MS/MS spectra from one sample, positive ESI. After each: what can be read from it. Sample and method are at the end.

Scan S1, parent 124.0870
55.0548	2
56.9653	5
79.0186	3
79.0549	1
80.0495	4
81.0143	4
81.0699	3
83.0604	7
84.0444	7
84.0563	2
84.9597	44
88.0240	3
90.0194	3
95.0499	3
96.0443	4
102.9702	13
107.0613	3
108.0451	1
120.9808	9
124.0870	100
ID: Ion formula probably C6H10N3+. RT = 3.9 min

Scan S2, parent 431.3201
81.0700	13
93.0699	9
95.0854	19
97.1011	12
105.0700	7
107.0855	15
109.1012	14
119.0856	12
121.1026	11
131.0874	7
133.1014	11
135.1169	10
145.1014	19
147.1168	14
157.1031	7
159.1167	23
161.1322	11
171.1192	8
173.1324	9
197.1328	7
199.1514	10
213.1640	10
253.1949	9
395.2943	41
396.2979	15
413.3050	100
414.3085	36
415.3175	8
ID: Ion formula probably C23H44NO6+. The selected precursor is its M+1 isotope peak. RT = 4.4 min

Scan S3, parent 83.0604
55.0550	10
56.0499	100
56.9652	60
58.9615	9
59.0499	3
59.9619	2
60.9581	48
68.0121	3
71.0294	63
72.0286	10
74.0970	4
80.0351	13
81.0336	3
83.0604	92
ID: The ion is C4H7N2+. This scan alone may not settle the call. Much of the strong signal is not assigned to this ion. RT = 4.6 min

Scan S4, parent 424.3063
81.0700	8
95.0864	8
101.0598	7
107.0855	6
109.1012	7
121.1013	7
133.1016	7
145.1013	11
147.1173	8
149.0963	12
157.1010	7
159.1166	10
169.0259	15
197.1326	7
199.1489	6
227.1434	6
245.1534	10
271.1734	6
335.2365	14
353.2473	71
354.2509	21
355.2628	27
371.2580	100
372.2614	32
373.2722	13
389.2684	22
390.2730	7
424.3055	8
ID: Likely 3-Dehydrocholic acid, CC(CCC(=O)O)C1CCC2C3C(O)CC4CC(=O)CCC4(C)C3CC(O)C12C or a close isomer (C24H38O5, [M+NH4]+). Class: Steroids and steroid derivatives. RT = 4.2 min.
Ranked candidates for C24H38O5 [M+NH4]+: 3-Dehydrocholic acid, CC(CCC(=O)O)C1CCC2C3C(O)CC4CC(=O)CCC4(C)C3CC(O)C12C, p=0.37; something else, p=0.63
Annotated peaks: 424.3055 C24H42NO5+ precursor; 389.2684 C24H37O4+ loss of H2O + NH3; 371.2580 C24H35O3+ loss of 2 H2O + NH3; 353.2473 C24H33O2+ loss of H9NO3; 335.2365 C24H31O+ loss of H11NO4; 227.1434 C16H19O+; 199.1489 C15H19+; 197.1326 C15H17+; 159.1166 C12H15+; 157.1010 C12H13+; 149.0963 C10H13O+; 147.1173 C11H15+; 145.1013 C11H13+; 133.1016 C10H13+; 121.1013 C9H13+; 109.1012 C8H13+; 107.0855 C8H11+; 101.0598 C5H9O2+; 95.0864 C7H11+; 81.0700 C6H9+

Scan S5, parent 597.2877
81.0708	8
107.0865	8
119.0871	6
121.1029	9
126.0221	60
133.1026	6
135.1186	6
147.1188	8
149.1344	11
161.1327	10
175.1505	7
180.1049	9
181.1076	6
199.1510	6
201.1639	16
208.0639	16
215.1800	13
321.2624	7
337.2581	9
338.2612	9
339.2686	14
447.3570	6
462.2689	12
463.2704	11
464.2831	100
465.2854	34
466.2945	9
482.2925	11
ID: Likely Taurochenodeoxycholic acid 3-sulfate, CC(CCC(=O)NCCS(=O)(=O)O)C1CCC2C3C(O)CC4CC(OS(=O)(=O)O)CCC4(C)C3CCC12C or a close isomer (C26H45NO9S2, [M+NH4]+). Class: Steroids and steroid derivatives. RT = 4.5 min.
Ranked candidates for C26H45NO9S2 [M+NH4]+: Taurochenodeoxycholic acid 3-sulfate, CC(CCC(=O)NCCS(=O)(=O)O)C1CCC2C3C(O)CC4CC(OS(=O)(=O)O)CCC4(C)C3CCC12C, p=0.37; Taurochenodeoxycholic acid 7-sulfate, CC(CCC(=O)NCCS(=O)(=O)O)C1CCC2C3C(OS(=O)(=O)O)CC4CC(O)CCC4(C)C3CCC12C, p=0.12; taurodeoxycholic acid 3-sulfate, CC(CCC(=O)NCCS(=O)(=O)O)C1CCC2C3CCC4CC(OS(=O)(=O)O)CCC4(C)C3CC(O)C12C, p=0.09; something else, p=0.42
Annotated peaks: 463.2704 C23H43O7S+; 339.2686 C24H35O+; 215.1800 C16H23+; 208.0639 C7H14NO4S+; 201.1639 C15H21+; 199.1510 C12H23S+; 181.1076 C7H17O5+; 180.1049 C7H18NO2S+; 175.1505 C10H23S+; 161.1327 C12H17+; 126.0221 C2H8NO3S+; 107.0865 C8H11+; 81.0708 C6H9+

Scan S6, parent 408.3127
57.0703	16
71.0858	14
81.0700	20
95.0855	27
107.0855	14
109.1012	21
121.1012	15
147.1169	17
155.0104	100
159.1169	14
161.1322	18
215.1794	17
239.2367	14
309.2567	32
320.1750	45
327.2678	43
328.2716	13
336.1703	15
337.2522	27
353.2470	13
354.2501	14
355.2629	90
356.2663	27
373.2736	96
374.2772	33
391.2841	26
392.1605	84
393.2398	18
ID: The ion is C24H42NO4+. This scan alone may not settle the call. RT = 4.6 min.
Annotated peaks: 391.2841 C24H39O4+ loss of NH3; 373.2736 C24H37O3+ loss of H2O + NH3; 355.2629 C24H35O2+ loss of 2 H2O + NH3; 337.2522 C24H33O+ loss of H9NO3; 327.2678 C23H35O+ loss of CH7NO3; 309.2567 C23H33+ loss of CH9NO4; 239.2367 C16H31O+; 215.1794 C16H23+; 161.1322 C12H17+; 159.1169 C12H15+; 147.1169 C11H15+; 121.1012 C9H13+; 109.1012 C8H13+; 107.0855 C8H11+; 95.0855 C7H11+; 81.0700 C6H9+; 71.0858 C5H11+; 57.0703 C4H9+

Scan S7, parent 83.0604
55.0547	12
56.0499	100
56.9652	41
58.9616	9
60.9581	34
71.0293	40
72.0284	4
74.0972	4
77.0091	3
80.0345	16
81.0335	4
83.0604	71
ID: The ion is C4H7N2+. This scan alone may not settle the call. RT = 4.3 min

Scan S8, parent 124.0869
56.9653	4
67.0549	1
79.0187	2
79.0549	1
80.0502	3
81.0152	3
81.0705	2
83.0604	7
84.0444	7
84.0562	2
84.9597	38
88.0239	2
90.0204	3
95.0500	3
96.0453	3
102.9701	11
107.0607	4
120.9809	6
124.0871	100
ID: Ion formula probably C6H10N3+. The call may need more than this one scan. RT = 4.3 min

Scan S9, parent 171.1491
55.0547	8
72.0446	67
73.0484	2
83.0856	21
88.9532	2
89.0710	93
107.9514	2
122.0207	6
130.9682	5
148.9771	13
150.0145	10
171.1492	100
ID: [M+H]+ of C9H18N2O; best candidate, uncertain: 3-Cyclohexyl-1,1-dimethylurea, CN(C)C(=O)NC1CCCCC1. Class: Organic carbonic acids and derivatives. RT = 4.7 min.
Ranked candidates for C9H18N2O [M+H]+: 3-Cyclohexyl-1,1-dimethylurea, CN(C)C(=O)NC1CCCCC1, p=0.63; something else, p=0.37
Annotated peaks: 171.1492 C9H19N2O+ precursor; 89.0710 C3H9N2O+ loss of C6H10; 83.0856 C6H11+ loss of C3H8N2O; 72.0446 C3H6NO+ loss of C6H13N; 55.0547 C4H7+

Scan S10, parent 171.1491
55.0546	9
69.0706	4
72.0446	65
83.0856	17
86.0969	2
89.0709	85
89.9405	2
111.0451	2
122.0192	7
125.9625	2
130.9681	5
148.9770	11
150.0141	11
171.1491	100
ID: [M+H]+ of C9H18N2O; best candidate, uncertain: 3-Cyclohexyl-1,1-dimethylurea, CN(C)C(=O)NC1CCCCC1. Class: Organic carbonic acids and derivatives. RT = 4.3 min.
Ranked candidates for C9H18N2O [M+H]+: 3-Cyclohexyl-1,1-dimethylurea, CN(C)C(=O)NC1CCCCC1, p=0.63; something else, p=0.37
Annotated peaks: 171.1491 C9H19N2O+ precursor; 89.0709 C3H9N2O+ loss of C6H10; 83.0856 C6H11+ loss of C3H8N2O; 72.0446 C3H6NO+ loss of C6H13N; 69.0706 C5H9+; 55.0546 C4H7+

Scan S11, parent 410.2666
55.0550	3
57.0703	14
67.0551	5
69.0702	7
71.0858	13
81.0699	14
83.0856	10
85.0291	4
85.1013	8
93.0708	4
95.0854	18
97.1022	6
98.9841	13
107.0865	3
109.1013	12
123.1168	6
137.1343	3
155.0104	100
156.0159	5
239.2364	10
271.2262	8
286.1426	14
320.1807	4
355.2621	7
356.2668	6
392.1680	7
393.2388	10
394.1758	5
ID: [M+NH4]+ of C19H37O6P; a weak lead is CPA(16:0/0:0), CCCCCCCCCCCCCCCC(=O)OCC1COP(=O)(O)O1 or something close to it. RT = 4.6 min.
Ranked candidates for C19H37O6P [M+NH4]+: CPA(16:0/0:0), CCCCCCCCCCCCCCCC(=O)OCC1COP(=O)(O)O1, p=0.68; something else, p=0.32
Annotated peaks: 393.2388 C19H38O6P+ loss of NH3; 355.2621 C17H40O5P+ loss of C2HNO; 286.1426 C10H25NO6P+; 271.2262 C16H31O3+; 239.2364 C16H31O+; 155.0104 C3H8O5P+; 123.1168 C9H15+; 109.1013 C8H13+; 98.9841 H4O4P+; 97.1022 C7H13+; 95.0854 C7H11+; 93.0708 C7H9+; 85.1013 C6H13+; 83.0856 C6H11+; 81.0699 C6H9+; 71.0858 C5H11+; 69.0702 C5H9+; 67.0551 C5H7+; 57.0703 C4H9+

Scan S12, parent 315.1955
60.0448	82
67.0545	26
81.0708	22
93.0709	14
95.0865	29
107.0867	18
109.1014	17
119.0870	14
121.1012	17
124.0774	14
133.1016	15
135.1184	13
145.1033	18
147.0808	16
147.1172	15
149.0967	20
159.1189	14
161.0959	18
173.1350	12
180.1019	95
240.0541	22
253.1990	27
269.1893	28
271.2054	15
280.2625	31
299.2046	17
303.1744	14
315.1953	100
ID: The ion is C20H27O3+. Much of the strong signal is not assigned to this ion. RT = 4.5 min

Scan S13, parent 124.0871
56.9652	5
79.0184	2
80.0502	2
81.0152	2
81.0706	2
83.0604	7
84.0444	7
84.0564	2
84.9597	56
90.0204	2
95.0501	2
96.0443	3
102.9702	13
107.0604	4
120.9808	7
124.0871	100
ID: Ion formula probably C6H10N3+. The call may need more than this one scan. RT = 4.5 min

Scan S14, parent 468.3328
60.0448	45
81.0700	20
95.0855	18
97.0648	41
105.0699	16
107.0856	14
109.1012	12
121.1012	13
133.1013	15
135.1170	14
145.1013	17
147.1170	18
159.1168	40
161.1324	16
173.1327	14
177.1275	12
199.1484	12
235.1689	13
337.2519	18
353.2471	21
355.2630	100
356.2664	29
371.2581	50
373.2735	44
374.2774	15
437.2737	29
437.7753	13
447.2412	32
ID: Ion formula probably C26H46NO6+. This scan alone may not settle the call. RT = 4.1 min.
Annotated peaks: 373.2735 C24H37O3+ loss of C2H9NO3; 371.2581 C24H35O3+ loss of C2H11NO3; 355.2630 C24H35O2+; 353.2471 C24H33O2+; 337.2519 C24H33O+; 235.1689 C15H23O2+; 199.1484 C15H19+; 177.1275 C12H17O+; 173.1327 C13H17+; 161.1324 C12H17+; 159.1168 C12H15+; 147.1170 C11H15+; 145.1013 C11H13+; 135.1170 C10H15+; 133.1013 C10H13+; 121.1012 C9H13+; 109.1012 C8H13+; 107.0856 C8H11+; 105.0699 C8H9+; 97.0648 C6H9O+; 95.0855 C7H11+; 81.0700 C6H9+

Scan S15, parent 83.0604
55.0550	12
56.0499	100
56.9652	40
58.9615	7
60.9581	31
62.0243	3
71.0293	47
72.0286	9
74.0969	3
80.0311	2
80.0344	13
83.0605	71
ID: The ion is C4H7N2+. This scan alone may not settle the call. RT = 4.1 min

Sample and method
Source: Mus musculus
Instrument: Q-Exactive
Preparation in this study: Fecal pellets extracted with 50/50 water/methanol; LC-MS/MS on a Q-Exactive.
Sample: treatment: room air control; time: collection 12; genotype: LDLR knockout; cage: 8; extract: 50/50 water/methanol; setting: On counter; latitude and longitude as deposited: 32.84 N, 117.26 W; material: feces; dose: 6 weeks; medium: high-fat diet
Data set: Mouse Fecal Metabolites
MassIVE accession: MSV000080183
